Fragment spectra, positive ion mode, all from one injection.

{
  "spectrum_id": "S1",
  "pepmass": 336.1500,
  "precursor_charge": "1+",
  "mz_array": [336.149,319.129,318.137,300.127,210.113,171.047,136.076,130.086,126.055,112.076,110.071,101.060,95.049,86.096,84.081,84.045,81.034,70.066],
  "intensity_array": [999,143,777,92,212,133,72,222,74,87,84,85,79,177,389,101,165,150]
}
Low-mass fragments fit 136.076 C8H10NO+, 130.086 C6H12NO2+, 126.055 C6H8NO2+, 112.076 C6H10NO+, 110.071 C5H8N3+, 101.060 C5H9O2+, 95.049 C6H7O+, 86.096 C5H12N+, 84.081 C5H10N+, 84.045 C4H6NO+, 81.034 C5H5O+, 70.066 C4H8N+. Possible markers: 86.096 (leucine or isoleucine immonium), 84.081 (lysine or pipecolate immonium), 70.066 (proline immonium). No confident formula. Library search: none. RT 0.5 min.

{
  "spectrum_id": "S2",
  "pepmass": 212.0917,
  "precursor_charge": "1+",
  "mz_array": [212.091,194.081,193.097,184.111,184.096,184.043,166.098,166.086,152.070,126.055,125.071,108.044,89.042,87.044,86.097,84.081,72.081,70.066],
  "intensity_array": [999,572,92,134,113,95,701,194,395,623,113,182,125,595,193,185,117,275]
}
Likely formula C10H13NO4 ([M+H]+, ion C10H14NO4+). RT 0.4 min.
Peak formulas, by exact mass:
- 212.091 C10H14NO4+ (precursor)
- 194.081 C10H12NO3+ (H2O lost)
- 184.096 C9H14NO3+ (CO lost)
- 166.086 C9H12NO2+ (CH2O2 lost)
- 152.070 C8H10NO2+ (C2H4O2 lost)
- 126.055 C6H8NO2+ (C4H6O2 lost)
- 108.044 C6H6NO+
- 87.044 C4H7O2+
- 84.081 C5H10N+
- 72.081 C4H10N+
- 70.066 C4H8N+
Structure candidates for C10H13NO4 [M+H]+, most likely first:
- 4-[2-formyl-5-(hydroxymethyl)pyrrol-1-yl]butanoic acid, O=Cc1ccc(CO)n1CCCC(=O)O: 14%
- something else: 86%

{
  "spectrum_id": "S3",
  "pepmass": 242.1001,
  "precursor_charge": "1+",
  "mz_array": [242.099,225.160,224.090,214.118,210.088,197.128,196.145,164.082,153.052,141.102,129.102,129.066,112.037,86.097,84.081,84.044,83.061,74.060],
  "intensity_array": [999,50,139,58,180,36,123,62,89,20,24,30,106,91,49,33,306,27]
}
Composition C9H17NNaO5+; not identified further. RT 0.5 min.

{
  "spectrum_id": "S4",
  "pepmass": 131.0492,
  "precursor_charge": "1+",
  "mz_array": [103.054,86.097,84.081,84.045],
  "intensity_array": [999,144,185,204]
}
Neutral losses: CO to 103.054. Low-mass fragments fit 103.054 C8H7+, 84.081 C5H10N+. Possible markers: 84.081 (lysine or pipecolate immonium). No confident formula. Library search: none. RT 0.5 min.

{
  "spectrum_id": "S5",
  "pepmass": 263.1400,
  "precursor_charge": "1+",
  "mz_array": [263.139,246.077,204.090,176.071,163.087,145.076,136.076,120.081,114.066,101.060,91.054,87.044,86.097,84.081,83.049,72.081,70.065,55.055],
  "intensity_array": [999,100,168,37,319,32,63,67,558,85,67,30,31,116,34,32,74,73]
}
Low-mass fragments fit 145.076 C9H9N2+, 136.076 C8H10NO+, 120.081 C8H10N+, 114.066 C4H8N3O+, 101.060 C5H9O2+, 91.054 C7H7+, 87.044 C4H7O2+, 86.097 C5H12N+, 84.081 C5H10N+, 83.049 C5H7O+, 72.081 C4H10N+, 70.065 C4H8N+, 55.055 C4H7+. Possible markers: 84.081 (lysine or pipecolate immonium). No confident formula. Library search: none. RT 0.6 min.

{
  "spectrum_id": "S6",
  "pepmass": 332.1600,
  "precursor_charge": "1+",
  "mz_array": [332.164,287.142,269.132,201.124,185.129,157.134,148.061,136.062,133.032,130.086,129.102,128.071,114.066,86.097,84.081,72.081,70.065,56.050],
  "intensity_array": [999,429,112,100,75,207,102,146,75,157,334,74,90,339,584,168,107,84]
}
Low-mass fragments fit 157.134 C8H17N2O+, 136.062 C5H6N5+, 130.086 C6H12NO2+, 129.102 C6H13N2O+, 128.071 C6H10NO2+, 114.066 C4H8N3O+, 86.097 C5H12N+, 84.081 C5H10N+, 72.081 C4H10N+, 70.065 C4H8N+, 56.050 C3H6N+. Possible markers: 136.062 (protonated adenine), 86.097 (leucine or isoleucine immonium), 84.081 (lysine or pipecolate immonium). No confident formula. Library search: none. RT 0.5 min.

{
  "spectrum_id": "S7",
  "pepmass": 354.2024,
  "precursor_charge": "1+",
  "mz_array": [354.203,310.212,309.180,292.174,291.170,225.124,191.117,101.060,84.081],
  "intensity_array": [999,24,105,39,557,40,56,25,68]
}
Tentative composition C17H28N3O5+. RT 0.5 min.
Peak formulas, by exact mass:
- 354.203 C17H28N3O5+ (precursor)
- 310.212 C16H28N3O3+ (CO2 lost)
- 309.180 C16H25N2O4+ (CH3NO lost)
- 291.170 C16H23N2O3+ (CH5NO2 lost)
- 225.124 C11H17N2O3+
- 191.117 C11H15N2O+
- 101.060 C5H9O2+
- 84.081 C5H10N+

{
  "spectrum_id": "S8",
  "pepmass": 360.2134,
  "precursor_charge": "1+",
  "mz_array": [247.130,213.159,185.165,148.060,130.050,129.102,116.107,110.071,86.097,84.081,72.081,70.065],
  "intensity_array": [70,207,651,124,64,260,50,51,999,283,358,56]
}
[M+H]+ of C16H29N3O6; a weak lead is Ile-Val-Glu, CCC(C)C(N)C(=O)NC(C(=O)NC(CCC(=O)O)C(=O)O)C(C)C or something close to it. Likely class: Polypeptides. RT 0.6 min.
Peak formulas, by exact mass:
- 247.130 C10H19N2O5+
- 213.159 C11H21N2O2+
- 185.165 C10H21N2O+
- 148.060 C5H10NO4+
- 130.050 C5H8NO3+
- 129.102 C6H13N2O+
- 116.107 C6H14NO+
- 110.071 C5H8N3+
- 86.097 C5H12N+
- 84.081 C5H10N+
- 72.081 C4H10N+
- 70.065 C4H8N+
Structure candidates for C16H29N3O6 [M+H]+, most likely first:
- Leu-Val-Glu, CC(C)CC(N)C(=O)NC(C(=O)NC(CCC(=O)O)C(=O)O)C(C)C: 18%
- Ile-Val-Glu, CCC(C)C(N)C(=O)NC(C(=O)NC(CCC(=O)O)C(=O)O)C(C)C: 9%
- Val-Leu-Glu, CC(C)CC(NC(=O)C(N)C(C)C)C(=O)NC(CCC(=O)O)C(=O)O: 4%
- something else: 69%

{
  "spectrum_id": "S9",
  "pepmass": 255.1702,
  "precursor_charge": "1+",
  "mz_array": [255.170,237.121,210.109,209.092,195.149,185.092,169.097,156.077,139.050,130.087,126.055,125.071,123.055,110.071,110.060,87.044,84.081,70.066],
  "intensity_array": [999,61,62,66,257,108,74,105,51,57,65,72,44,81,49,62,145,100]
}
Tentative composition C13H23N2O3+. This spectrum alone may not be enough to confirm it. RT 0.5 min.
Peak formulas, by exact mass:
- 255.170 C13H23N2O3+ (precursor)
- 195.149 C11H19N2O+ (C2H4O2 lost)
- 185.092 C8H13N2O3+ (C5H10 lost)
- 169.097 C8H13N2O2+ (C5H10O lost)
- 139.050 C6H7N2O2+
- 130.087 C6H12NO2+
- 126.055 C6H8NO2+
- 125.071 C6H9N2O+
- 123.055 C6H7N2O+
- 110.060 C6H8NO+
- 87.044 C4H7O2+
- 84.081 C5H10N+
- 70.066 C4H8N+

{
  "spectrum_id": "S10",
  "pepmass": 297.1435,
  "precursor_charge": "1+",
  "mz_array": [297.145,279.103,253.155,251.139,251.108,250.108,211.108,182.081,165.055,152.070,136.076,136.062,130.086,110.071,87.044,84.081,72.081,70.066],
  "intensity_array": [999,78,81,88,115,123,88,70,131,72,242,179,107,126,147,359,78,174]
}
Tentative composition C14H21N2O5+. RT 0.4 min.
Peak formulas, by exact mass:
- 297.145 C14H21N2O5+ (precursor)
- 253.155 C13H21N2O3+ (CO2 lost)
- 251.139 C13H19N2O3+ (CH2O2 lost)
- 250.108 C13H16NO4+ (CH5NO lost)
- 211.108 C10H15N2O3+ (C4H6O2 lost)
- 182.081 C9H12NO3+
- 165.055 C9H9O3+
- 152.070 C8H10NO2+
- 136.076 C8H10NO+
- 130.086 C6H12NO2+
- 87.044 C4H7O2+
- 84.081 C5H10N+
- 72.081 C4H10N+
- 70.066 C4H8N+

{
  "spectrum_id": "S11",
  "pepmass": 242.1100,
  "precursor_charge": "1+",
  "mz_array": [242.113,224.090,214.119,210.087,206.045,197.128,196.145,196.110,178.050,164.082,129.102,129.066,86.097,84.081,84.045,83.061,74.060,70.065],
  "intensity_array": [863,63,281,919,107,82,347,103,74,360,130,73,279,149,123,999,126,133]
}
Low-mass fragments fit 129.102 C6H13N2O+, 129.066 C5H9N2O2+, 86.097 C5H12N+, 84.081 C5H10N+, 84.045 C4H6NO+, 83.061 C4H7N2+, 74.060 C3H8NO+, 70.065 C4H8N+. Possible markers: 86.097 (leucine or isoleucine immonium). No confident formula. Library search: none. RT 0.5 min.

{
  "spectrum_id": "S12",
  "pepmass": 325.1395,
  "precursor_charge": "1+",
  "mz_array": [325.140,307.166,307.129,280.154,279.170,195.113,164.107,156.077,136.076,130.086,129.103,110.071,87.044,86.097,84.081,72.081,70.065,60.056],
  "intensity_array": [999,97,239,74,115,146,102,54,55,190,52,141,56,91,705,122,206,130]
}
Tentative composition C15H21N2O6+. A better scan would help confirm this. RT 0.5 min.
Peak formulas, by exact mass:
- 325.140 C15H21N2O6+ (precursor)
- 307.129 C15H19N2O5+ (H2O lost)
- 195.113 C10H15N2O2+
- 164.107 C10H14NO+
- 136.076 C8H10NO+
- 130.086 C6H12NO2+
- 129.103 C6H13N2O+
- 87.044 C4H7O2+
- 86.097 C5H12N+
- 84.081 C5H10N+
- 72.081 C4H10N+
- 70.065 C4H8N+

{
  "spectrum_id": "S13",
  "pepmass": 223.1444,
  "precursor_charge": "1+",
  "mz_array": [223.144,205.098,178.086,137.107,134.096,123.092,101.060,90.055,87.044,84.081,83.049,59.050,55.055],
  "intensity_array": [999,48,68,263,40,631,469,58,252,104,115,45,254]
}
Tentative composition C12H19N2O2+. A better scan would help confirm this. RT 0.5 min.
Peak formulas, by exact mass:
- 223.144 C12H19N2O2+ (precursor)
- 178.086 C10H12NO2+ (C2H7N lost)
- 137.107 C8H13N2+ (C4H6O2 lost)
- 134.096 C9H12N+ (C3H7NO2 lost)
- 123.092 C7H11N2+
- 101.060 C5H9O2+
- 90.055 C3H8NO2+
- 87.044 C4H7O2+
- 84.081 C5H10N+
- 83.049 C5H7O+
- 59.050 C3H7O+
- 55.055 C4H7+

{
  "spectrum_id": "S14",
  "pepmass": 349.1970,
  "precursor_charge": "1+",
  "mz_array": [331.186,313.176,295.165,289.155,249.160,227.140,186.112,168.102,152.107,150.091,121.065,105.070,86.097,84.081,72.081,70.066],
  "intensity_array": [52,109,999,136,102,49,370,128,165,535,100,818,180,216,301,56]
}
Likely formula C15H28N2O7 ([M+H]+, ion C15H29N2O7+). RT 0.5 min.
Peak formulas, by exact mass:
- 331.186 C15H27N2O6+ (H2O lost)
- 313.176 C15H25N2O5+ (2 H2O lost)
- 295.165 C15H23N2O4+ (3 H2O lost)
- 249.160 C14H21N2O2+
- 227.140 C11H19N2O3+
- 186.112 C9H16NO3+
- 168.102 C9H14NO2+
- 152.107 C9H14NO+
- 150.091 C9H12NO+
- 121.065 C8H9O+
- 105.070 C8H9+
- 86.097 C5H12N+
- 84.081 C5H10N+
- 72.081 C4H10N+
- 70.066 C4H8N+

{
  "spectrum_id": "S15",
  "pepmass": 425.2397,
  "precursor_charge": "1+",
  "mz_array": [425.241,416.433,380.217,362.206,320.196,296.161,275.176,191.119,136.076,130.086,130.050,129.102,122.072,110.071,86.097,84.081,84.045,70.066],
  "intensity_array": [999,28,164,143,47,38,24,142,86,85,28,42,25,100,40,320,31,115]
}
Tentative composition C20H33N4O6+. RT 0.5 min.
Peak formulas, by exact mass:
- 425.241 C20H33N4O6+ (precursor)
- 380.217 C19H30N3O5+ (CH3NO lost)
- 362.206 C19H28N3O4+ (CH5NO2 lost)
- 320.196 C17H26N3O3+
- 296.161 C14H22N3O4+
- 275.176 C16H23N2O2+
- 191.119 C11H15N2O+
- 136.076 C8H10NO+
- 130.086 C6H12NO2+
- 130.050 C5H8NO3+
- 129.102 C6H13N2O+
- 122.072 C6H8N3+
- 110.071 C5H8N3+
- 86.097 C5H12N+
- 84.081 C5H10N+
- 84.045 C4H6NO+
- 70.066 C4H8N+

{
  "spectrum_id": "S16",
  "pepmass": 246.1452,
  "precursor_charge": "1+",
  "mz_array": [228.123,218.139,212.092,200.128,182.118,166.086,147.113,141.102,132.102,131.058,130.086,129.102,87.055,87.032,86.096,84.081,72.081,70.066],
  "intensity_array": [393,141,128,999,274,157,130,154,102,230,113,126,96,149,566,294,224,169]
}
Likely formula C10H19N3O4 ([M+H]+, ion C10H20N3O4+). Likely class: Carboxylic acids and derivatives. RT 0.6 min.
Peak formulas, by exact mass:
- 166.086 C9H12NO2+ (CH8N2O2 lost)
- 147.113 C6H15N2O2+ (C4H5NO2 lost)
- 141.102 C7H13N2O+
- 132.102 C6H14NO2+
- 130.086 C6H12NO2+
- 129.102 C6H13N2O+
- 87.055 C3H7N2O+
- 86.096 C5H12N+
- 84.081 C5H10N+
- 72.081 C4H10N+
- 70.066 C4H8N+

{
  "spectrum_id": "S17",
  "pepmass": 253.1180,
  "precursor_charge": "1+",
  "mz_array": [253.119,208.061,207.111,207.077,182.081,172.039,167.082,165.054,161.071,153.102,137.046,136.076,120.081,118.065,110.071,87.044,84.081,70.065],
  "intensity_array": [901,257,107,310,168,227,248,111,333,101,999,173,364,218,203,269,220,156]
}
Likely formula C12H16N2O4 ([M+H]+, ion C12H17N2O4+). RT 0.4 min.
Peak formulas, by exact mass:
- 253.119 C12H17N2O4+ (precursor)
- 208.061 C10H10NO4+ (C2H7N lost)
- 207.077 C10H11N2O3+ (C2H6O lost)
- 182.081 C9H12NO3+ (C3H5NO lost)
- 172.039 C10H6NO2+ (C2H11NO2 lost)
- 167.082 C8H11N2O2+ (C4H6O2 lost)
- 165.054 C9H9O3+ (C3H8N2O lost)
- 161.071 C9H9N2O+ (C3H8O3 lost)
- 153.102 C8H13N2O+
- 136.076 C8H10NO+
- 120.081 C8H10N+
- 118.065 C8H8N+
- 87.044 C4H7O2+
- 84.081 C5H10N+
- 70.065 C4H8N+

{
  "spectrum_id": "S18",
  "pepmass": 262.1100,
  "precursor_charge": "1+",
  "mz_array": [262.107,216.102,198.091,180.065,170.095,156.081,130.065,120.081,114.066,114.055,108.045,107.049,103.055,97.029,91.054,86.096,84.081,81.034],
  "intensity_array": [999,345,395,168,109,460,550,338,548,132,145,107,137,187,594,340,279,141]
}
Low-mass fragments fit 156.081 C11H10N+, 130.065 C9H8N+, 120.081 C8H10N+, 114.055 C5H8NO2+, 103.055 C8H7+, 97.029 C5H5O2+, 91.054 C7H7+, 86.096 C5H12N+, 84.081 C5H10N+, 81.034 C5H5O+. Possible markers: 130.065 (indole methylene), 120.081 (phenylalanine immonium), 91.054 (benzyl or tropylium). No confident formula. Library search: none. RT 0.5 min.

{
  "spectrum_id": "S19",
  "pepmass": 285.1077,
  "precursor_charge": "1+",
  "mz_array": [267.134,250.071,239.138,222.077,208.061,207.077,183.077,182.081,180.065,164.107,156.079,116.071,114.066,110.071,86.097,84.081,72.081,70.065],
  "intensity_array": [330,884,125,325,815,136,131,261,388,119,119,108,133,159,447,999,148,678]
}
Tentative composition C12H17N2O6+. RT 0.6 min.
Peak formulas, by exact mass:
- 250.071 C12H12NO5+ (H2O + NH3 lost)
- 222.077 C11H12NO4+ (CH5NO2 lost)
- 208.061 C10H10NO4+ (C2H7NO2 lost)
- 207.077 C10H11N2O3+ (C2H6O3 lost)
- 183.077 C8H11N2O3+
- 182.081 C9H12NO3+
- 180.065 C9H10NO3+
- 164.107 C10H14NO+
- 116.071 C5H10NO2+
- 86.097 C5H12N+
- 84.081 C5H10N+
- 72.081 C4H10N+
- 70.065 C4H8N+

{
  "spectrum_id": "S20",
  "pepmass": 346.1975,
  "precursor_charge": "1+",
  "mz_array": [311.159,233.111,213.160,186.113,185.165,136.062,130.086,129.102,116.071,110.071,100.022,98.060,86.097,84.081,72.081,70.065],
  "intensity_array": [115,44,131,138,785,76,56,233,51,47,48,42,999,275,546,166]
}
[M+H]+ of C15H27N3O6; a weak lead is Leu-Asp-Val, CC(C)CC(N)C(=O)NC(CC(=O)O)C(=O)NC(C(=O)O)C(C)C or something close to it. Likely class: Polypeptides. RT 0.6 min.
Peak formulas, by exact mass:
- 311.159 C15H23N2O5+ (H2O + NH3 lost)
- 213.160 C11H21N2O2+
- 186.113 C9H16NO3+
- 185.165 C10H21N2O+
- 130.086 C6H12NO2+
- 129.102 C6H13N2O+
- 116.071 C5H10NO2+
- 110.071 C5H8N3+
- 98.060 C5H8NO+
- 86.097 C5H12N+
- 84.081 C5H10N+
- 72.081 C4H10N+
- 70.065 C4H8N+

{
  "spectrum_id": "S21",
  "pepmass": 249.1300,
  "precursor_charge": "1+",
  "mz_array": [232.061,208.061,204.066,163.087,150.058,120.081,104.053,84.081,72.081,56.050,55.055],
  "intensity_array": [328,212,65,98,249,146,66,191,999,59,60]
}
Low-mass fragments fit 55.055 C4H7+. No confident formula. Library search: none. RT 0.5 min.

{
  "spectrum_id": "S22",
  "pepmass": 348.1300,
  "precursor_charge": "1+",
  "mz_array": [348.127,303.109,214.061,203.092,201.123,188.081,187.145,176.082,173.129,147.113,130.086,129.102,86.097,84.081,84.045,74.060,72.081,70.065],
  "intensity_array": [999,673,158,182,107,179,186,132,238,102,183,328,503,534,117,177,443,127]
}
Neutral losses: CH3NO to 303.109. Low-mass fragments fit 173.129 C8H17N2O2+, 147.113 C6H15N2O2+, 130.086 C6H12NO2+, 129.102 C6H13N2O+, 86.097 C5H12N+, 84.081 C5H10N+, 84.045 C4H6NO+, 74.060 C3H8NO+, 72.081 C4H10N+, 70.065 C4H8N+. Possible markers: 86.097 (leucine or isoleucine immonium), 84.081 (lysine or pipecolate immonium), 84.045 (glutamate or glutamine fragment). Formula candidates: C15H18N5O5+ (93% of fragment height). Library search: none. RT 0.4 min.

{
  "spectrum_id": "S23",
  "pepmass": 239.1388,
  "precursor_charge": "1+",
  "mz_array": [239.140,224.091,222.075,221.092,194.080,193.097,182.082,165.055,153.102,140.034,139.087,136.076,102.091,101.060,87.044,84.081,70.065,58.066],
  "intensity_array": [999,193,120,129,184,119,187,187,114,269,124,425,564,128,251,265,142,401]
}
Composition C12H19N2O3+; not identified further. A better scan would help confirm this. RT 0.5 min.
Peak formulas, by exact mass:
- 239.140 C12H19N2O3+ (precursor)
- 194.080 C10H12NO3+ (C2H7N lost)
- 193.097 C10H13N2O2+ (C2H6O lost)
- 182.082 C9H12NO3+ (C3H7N lost)
- 165.055 C9H9O3+ (C3H10N2 lost)
- 153.102 C8H13N2O+ (C4H6O2 lost)
- 140.034 C6H6NO3+ (C6H13N lost)
- 139.087 C7H11N2O+
- 136.076 C8H10NO+
- 102.091 C5H12NO+
- 101.060 C5H9O2+
- 87.044 C4H7O2+
- 84.081 C5H10N+
- 70.065 C4H8N+
- 58.066 C3H8N+
Structure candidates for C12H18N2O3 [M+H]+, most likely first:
- NCCCNC(Cc1ccc(O)cc1)C(=O)O: 34%
- 6-amino-2-(4-hydroxyanilino)hexanoic acid, NCCCCC(Nc1ccc(O)cc1)C(=O)O: 7%
- something else: 59%

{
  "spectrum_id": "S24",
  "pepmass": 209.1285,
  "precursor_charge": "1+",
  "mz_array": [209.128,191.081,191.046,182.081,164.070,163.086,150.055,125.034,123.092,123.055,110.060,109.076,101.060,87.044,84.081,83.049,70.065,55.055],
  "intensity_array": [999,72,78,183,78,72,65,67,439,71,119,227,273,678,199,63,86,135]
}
Tentative composition C11H17N2O2+. RT 0.4 min.
Peak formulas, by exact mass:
- 209.128 C11H17N2O2+ (precursor)
- 164.070 C9H10NO2+ (C2H7N lost)
- 163.086 C9H11N2O+ (C2H6O lost)
- 150.055 C8H8NO2+ (C3H9N lost)
- 125.034 C5H5N2O2+ (C6H12 lost)
- 123.092 C7H11N2+ (C4H6O2 lost)
- 123.055 C6H7N2O+ (C5H10O lost)
- 110.060 C6H8NO+ (C5H9NO lost)
- 109.076 C6H9N2+
- 101.060 C5H9O2+
- 87.044 C4H7O2+
- 84.081 C5H10N+
- 83.049 C5H7O+
- 70.065 C4H8N+
- 55.055 C4H7+

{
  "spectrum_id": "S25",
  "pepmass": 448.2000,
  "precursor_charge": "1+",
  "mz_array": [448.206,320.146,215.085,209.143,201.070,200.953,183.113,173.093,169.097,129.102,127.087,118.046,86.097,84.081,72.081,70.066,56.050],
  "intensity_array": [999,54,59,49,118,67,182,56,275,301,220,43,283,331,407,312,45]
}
Low-mass fragments fit 169.097 C8H13N2O2+, 129.102 C6H13N2O+, 127.087 C6H11N2O+, 86.097 C5H12N+, 84.081 C5H10N+, 72.081 C4H10N+, 70.066 C4H8N+, 56.050 C3H6N+. Possible markers: 86.097 (leucine or isoleucine immonium), 84.081 (lysine or pipecolate immonium), 70.066 (proline immonium). No confident formula. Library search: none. RT 0.6 min.

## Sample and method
Organism or sample type: Mus musculus
Instrument: Q Exactive
Setting: normal light:dark cycle
Treatment: vehicle (borate-buffered saline)
Material: feces
Social defeat: SHC
Method: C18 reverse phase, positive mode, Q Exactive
Latitude and longitude as deposited: 40.10 N, 107.25 W
Strain: C57BL/6N
Time: day -1
Project: ONR Primary - Stool
